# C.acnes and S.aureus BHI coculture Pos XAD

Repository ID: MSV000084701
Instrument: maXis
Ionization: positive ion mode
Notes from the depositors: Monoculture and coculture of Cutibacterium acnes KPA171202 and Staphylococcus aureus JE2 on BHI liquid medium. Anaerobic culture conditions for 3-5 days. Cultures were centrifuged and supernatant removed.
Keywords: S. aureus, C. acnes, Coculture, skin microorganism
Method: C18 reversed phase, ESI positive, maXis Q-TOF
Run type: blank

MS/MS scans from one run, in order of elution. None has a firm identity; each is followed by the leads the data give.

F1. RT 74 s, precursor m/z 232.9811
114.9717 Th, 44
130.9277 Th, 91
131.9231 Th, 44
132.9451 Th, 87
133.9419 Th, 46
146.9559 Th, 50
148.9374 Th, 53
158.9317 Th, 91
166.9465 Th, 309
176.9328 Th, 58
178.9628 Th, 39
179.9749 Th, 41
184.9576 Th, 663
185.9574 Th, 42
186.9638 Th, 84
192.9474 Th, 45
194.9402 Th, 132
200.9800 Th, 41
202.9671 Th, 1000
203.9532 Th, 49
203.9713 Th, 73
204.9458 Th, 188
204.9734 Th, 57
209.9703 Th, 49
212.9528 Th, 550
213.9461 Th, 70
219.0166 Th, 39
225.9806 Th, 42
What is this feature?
Likely inorganic or metal-containing ion.

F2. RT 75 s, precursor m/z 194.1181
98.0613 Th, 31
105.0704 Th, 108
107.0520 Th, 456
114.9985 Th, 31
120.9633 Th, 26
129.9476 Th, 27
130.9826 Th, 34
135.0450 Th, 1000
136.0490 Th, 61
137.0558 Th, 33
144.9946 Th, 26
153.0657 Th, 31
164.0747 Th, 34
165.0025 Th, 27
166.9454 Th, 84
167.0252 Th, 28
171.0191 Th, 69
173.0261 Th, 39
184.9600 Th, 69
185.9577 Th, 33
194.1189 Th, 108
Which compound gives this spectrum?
Composition C11H16NO2+; not identified further. This scan alone may not settle the call.

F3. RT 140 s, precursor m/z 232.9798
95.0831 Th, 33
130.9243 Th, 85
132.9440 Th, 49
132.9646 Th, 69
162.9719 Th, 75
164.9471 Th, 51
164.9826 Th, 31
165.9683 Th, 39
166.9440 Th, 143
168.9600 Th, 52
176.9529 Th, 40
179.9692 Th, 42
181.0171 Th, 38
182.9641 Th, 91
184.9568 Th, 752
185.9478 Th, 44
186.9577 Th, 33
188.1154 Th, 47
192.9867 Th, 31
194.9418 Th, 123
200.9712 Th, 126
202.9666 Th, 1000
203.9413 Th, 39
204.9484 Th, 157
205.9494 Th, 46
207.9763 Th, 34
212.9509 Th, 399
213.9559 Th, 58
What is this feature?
Likely inorganic or metal-containing ion.

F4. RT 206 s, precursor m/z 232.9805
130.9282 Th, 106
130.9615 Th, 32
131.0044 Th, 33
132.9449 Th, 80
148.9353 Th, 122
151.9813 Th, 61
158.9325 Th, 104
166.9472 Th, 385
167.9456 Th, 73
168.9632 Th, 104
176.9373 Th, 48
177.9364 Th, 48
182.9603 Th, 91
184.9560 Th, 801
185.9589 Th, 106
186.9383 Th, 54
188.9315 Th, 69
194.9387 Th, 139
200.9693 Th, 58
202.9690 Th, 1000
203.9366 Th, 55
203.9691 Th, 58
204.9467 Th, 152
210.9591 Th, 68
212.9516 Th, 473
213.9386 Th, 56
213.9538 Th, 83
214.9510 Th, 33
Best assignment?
Likely inorganic or metal-containing ion.

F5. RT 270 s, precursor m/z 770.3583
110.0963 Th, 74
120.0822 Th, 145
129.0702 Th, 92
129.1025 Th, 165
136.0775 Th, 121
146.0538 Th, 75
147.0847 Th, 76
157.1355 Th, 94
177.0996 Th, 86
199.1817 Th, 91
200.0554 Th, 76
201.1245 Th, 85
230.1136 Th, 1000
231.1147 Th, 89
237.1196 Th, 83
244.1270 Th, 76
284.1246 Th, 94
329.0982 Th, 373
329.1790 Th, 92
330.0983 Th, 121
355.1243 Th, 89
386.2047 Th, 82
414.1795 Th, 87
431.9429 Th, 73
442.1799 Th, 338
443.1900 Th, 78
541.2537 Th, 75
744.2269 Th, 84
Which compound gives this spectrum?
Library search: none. Formula: undetermined. By mass alone: 129.1025 C6H13N2O+, 129.0702 C10H9+, 110.0963 C7H12N+.

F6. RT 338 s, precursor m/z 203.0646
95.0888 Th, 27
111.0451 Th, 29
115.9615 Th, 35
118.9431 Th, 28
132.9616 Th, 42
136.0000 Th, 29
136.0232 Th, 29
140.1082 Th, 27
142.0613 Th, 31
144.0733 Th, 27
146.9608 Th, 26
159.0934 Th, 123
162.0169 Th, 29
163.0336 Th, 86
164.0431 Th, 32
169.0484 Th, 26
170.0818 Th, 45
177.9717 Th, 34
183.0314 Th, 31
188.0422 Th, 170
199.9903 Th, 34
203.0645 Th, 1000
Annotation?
Ion formula probably C11H11N2S+. The call may need more than this one scan.

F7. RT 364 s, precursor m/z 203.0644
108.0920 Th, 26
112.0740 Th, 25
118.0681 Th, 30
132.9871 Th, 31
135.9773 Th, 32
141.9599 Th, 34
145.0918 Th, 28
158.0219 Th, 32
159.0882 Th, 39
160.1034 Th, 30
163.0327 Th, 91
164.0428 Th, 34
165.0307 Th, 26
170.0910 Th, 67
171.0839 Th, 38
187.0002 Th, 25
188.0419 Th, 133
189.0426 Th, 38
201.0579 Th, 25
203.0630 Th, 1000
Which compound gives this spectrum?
Ion formula probably C11H11N2S+. The call may need more than this one scan.

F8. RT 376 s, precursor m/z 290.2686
101.0108 Th, 64
102.0949 Th, 59
107.0830 Th, 52
112.0756 Th, 49 = C6H10NO+ (loss of C10H26O2)
118.0919 Th, 57
122.0869 Th, 119
123.0800 Th, 51 = C8H11O+ (loss of C8H25NO2)
123.1179 Th, 54
151.9803 Th, 48
157.0491 Th, 51
163.9782 Th, 59
167.9973 Th, 56
181.0856 Th, 89
183.0724 Th, 57
188.0049 Th, 48
188.9761 Th, 59
209.1043 Th, 49
228.1206 Th, 73
228.2308 Th, 201 = C14H30NO+ (loss of C2H6O2)
229.2351 Th, 104
235.1324 Th, 64
236.8967 Th, 58
242.2460 Th, 1000 = C15H32NO+ (loss of CH4O2)
243.2508 Th, 238
272.2593 Th, 94
290.2689 Th, 449 = C16H36NO3+ (precursor)
What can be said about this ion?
Likely formula C16H35NO3 ([M+H]+, ion C16H36NO3+).
